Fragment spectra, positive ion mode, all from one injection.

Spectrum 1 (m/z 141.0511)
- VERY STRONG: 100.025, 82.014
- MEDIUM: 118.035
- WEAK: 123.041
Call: Likely magnesium adduct ion: MgC4H9N2O2+. Estimated probability 0.66. Retention time: 0.7 min.

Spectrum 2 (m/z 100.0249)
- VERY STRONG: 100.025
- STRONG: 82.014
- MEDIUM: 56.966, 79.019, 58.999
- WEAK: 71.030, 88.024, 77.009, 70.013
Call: Likely magnesium adduct ion: MgC2H6NO2+. Estimated probability 0.65. Retention time: 0.7 min.

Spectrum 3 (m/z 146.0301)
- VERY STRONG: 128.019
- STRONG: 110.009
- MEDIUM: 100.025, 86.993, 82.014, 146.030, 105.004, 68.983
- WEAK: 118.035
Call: Likely magnesium adduct ion: MgC3H8NO4+. Estimated probability 0.95. Retention time: 0.7 min.

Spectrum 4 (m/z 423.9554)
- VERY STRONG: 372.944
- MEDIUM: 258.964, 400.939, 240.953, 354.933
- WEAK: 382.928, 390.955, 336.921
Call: Reads as inorganic or metal-containing ion. Estimated probability 0.80. Retention time: 0.7 min.

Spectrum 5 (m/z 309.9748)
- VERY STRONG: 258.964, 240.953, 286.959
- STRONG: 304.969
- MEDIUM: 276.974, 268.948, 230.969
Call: Reads as inorganic or metal-containing ion. Estimated probability 0.80. Retention time: 0.7 min.

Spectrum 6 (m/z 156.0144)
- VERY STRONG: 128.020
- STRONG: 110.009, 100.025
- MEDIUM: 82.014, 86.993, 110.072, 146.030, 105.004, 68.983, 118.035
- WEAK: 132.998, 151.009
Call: Likely magnesium adduct ion: MgC4H6NO4+. Estimated probability 0.95. Retention time: 0.7 min.

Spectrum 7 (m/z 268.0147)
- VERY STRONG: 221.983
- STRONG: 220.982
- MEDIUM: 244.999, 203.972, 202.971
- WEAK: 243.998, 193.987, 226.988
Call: Reads as inorganic or metal-containing ion. Estimated probability 0.80. Retention time: 0.7 min.

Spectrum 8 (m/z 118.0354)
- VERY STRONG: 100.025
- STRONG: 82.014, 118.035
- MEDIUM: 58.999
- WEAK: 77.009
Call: Likely magnesium adduct ion: MgC2H8NO3+. Estimated probability 0.90. Retention time: 0.7 min.

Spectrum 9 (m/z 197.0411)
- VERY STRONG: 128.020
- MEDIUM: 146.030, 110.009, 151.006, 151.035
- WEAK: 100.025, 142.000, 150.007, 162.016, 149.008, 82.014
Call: Likely magnesium adduct ion: MgC6H9N2O4+. Estimated probability 0.82. Retention time: 0.7 min.

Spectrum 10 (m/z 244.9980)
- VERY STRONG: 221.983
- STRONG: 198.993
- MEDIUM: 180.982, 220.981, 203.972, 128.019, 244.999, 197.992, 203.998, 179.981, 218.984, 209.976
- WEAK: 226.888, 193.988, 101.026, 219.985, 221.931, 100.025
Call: Reads as inorganic or metal-containing ion. Estimated probability 0.80. Retention time: 0.7 min.

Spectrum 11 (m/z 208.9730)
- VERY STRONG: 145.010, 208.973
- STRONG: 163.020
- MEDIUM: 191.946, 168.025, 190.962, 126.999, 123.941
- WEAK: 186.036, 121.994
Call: Reads as inorganic or metal-containing ion. A better scan would help confirm this. Estimated probability 0.78. Retention time: 0.8 min.

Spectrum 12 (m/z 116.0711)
- VERY STRONG: 70.066 [C4H8N+ pyrrolinium (proline/pyrrolidine immonium)]
- STRONG: 116.071 [C5H10NO2+ precursor]
- MEDIUM: 60.045 [C2H6NO+ loss of C3H4O], 72.029, 72.082 [C4H10N+ loss of CO2]
Call: [M+H]+ of C5H9NO2, probably Proline, O=C(O)C1CCCN1. Estimated probability 0.83. Retention time: 0.9 min.
Chance of each structure for C5H9NO2 [M+H]+: 0.83 Proline, O=C(O)C1CCCN1; 0.17 other

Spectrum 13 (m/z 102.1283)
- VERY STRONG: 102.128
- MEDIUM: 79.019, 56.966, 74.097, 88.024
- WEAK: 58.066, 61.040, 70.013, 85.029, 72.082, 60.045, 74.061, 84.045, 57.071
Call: Tentative composition C6H16N+. Retention time: 0.9 min.

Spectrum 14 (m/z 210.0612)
- VERY STRONG: 139.123
- STRONG: 129.019 [C5H5O4+ loss of CH7NO3], 147.029 [C5H7O5+ loss of CH5NO2], 157.013 [C6H5O5+ loss of 2 H2O + NH3], 175.024 [C6H7O6+ loss of H2O + NH3]
- MEDIUM: 139.003, 100.113, 164.071, 72.081, 163.977, 146.011, 74.097, 145.967, 193.034 [C6H9O7+ loss of NH3]
- WEAK: 87.045 [C4H7O2+ loss of C2H5NO5], 164.021, 164.035, 154.977
Call: Tentatively Citric acid, O=C(O)CC(O)(CC(=O)O)C(=O)O (C6H8O7, [M+NH4]+). Estimated probability 0.57. Retention time: 1.0 min.
Chance of each structure for C6H8O7 [M+NH4]+: 0.57 Citric acid, O=C(O)CC(O)(CC(=O)O)C(=O)O; 0.08 2-(dioxiran-3-ylmethyl)-2-hydroxybutanedioic acid, O=C(O)CC(O)(CC1OO1)C(=O)O; 0.05 1-hydroxypropane-1,1,3-tricarboxylic acid, O=C(O)CCC(O)(C(=O)O)C(=O)O; 0.04 2-[(3R)-3,5,5-trihydroxy-2-oxooxolan-3-yl]acetic acid, O=C(O)CC1(O)CC(O)(O)OC1=O; 0.04 3,4,5,6-tetrahydroxy-3,4-dihydro-2H-pyran-2-carboxylic acid, O=C(O)C1OC(O)=C(O)C(O)C1O; 0.22 other

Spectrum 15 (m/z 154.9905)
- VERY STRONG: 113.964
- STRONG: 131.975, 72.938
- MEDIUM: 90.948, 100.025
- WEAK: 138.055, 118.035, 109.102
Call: Reads as inorganic or metal-containing ion. Estimated probability 0.80. Retention time: 1.0 min.

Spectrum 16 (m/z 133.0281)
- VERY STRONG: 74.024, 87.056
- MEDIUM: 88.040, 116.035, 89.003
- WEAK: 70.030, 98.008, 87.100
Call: Formula: undetermined. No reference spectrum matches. Retention time: 1.0 min.

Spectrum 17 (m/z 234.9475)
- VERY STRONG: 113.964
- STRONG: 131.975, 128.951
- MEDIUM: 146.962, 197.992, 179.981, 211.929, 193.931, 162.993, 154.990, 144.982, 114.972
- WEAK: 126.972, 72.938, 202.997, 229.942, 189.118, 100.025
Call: Reads as inorganic or metal-containing ion. Estimated probability 0.65. Retention time: 1.0 min.

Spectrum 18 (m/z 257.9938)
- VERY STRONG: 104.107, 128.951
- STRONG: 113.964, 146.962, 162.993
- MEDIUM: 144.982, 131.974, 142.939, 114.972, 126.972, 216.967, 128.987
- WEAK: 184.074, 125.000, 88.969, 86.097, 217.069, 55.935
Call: Reads as inorganic or metal-containing ion. Estimated probability 0.80. Retention time: 1.0 min.

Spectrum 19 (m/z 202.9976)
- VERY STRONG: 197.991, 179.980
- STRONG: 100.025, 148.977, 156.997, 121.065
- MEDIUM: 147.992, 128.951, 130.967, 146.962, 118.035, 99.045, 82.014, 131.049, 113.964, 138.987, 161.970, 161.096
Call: Formula: undetermined. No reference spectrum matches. Retention time: 1.0 min.

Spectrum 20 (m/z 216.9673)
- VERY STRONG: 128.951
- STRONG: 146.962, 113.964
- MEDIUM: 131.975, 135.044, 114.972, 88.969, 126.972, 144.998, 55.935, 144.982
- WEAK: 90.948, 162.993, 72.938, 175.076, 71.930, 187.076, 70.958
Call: Reads as inorganic or metal-containing ion. Estimated probability 0.80. Retention time: 1.0 min.

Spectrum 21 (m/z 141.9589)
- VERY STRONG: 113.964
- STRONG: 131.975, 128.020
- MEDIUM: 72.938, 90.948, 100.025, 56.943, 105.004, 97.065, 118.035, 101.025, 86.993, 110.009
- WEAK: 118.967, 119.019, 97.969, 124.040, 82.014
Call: Likely iron adduct ion: FeC3H4NO2+. Estimated probability 0.93. Retention time: 1.0 min.

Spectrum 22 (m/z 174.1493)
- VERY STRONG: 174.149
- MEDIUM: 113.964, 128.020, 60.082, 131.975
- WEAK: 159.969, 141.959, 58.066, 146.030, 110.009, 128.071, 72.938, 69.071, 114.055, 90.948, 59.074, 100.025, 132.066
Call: Tentative composition C9H20NO2+. Retention time: 1.0 min.

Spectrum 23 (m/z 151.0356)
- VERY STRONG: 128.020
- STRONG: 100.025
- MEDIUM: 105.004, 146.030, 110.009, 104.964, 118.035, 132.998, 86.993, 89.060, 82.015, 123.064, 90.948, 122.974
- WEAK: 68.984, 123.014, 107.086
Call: Likely magnesium adduct ion: MgC5H7N2O2+. Estimated probability 0.79. Retention time: 1.1 min.

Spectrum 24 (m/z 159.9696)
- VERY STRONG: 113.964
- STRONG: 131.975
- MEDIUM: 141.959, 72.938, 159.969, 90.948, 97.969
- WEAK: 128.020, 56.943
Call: Reads as inorganic or metal-containing ion. Estimated probability 0.80. Retention time: 1.1 min.

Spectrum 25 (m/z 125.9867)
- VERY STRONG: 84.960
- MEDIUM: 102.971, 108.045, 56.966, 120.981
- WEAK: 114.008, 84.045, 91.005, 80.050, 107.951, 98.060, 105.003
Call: Likely calcium adduct ion: CaC3H4NO2+. Estimated probability 0.65. Retention time: 1.1 min.

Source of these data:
Source: Piper sarmentosum
Acquired on: Q Exactive
This injection: material: stem
Data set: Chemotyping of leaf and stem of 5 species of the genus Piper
Tags: piper
